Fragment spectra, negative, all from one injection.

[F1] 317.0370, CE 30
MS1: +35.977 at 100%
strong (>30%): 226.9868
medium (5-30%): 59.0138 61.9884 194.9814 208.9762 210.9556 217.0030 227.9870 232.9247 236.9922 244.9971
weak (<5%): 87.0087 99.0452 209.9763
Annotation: Likely inorganic or metal-containing ion. Estimated probability 0.80. Retention time: 801 s.

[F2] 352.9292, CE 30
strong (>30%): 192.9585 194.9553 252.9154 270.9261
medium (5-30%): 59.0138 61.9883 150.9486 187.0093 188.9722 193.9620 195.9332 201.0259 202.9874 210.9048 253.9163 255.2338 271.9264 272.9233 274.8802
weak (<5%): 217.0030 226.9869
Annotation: Likely inorganic or metal-containing ion. Estimated probability 0.80. The spectrum may be mixed. Retention time: 800 s.

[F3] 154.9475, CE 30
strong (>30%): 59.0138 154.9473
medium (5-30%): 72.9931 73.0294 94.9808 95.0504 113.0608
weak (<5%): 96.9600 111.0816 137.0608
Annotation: Unassigned. The spectrum may be mixed. Retention time: 800 s.

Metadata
Source: Homo sapiens
Acquired on: Thermo Q Exactive Orbitrap
Material: blood serum
Clinical group: treatment-resistant depression
This injection: chromatography: Reversed phase; ACQUITY UPLC BEH C18 (50 x 2.1 mm, 1.7 µm); sample source: Blood serum; treatment: D
Title: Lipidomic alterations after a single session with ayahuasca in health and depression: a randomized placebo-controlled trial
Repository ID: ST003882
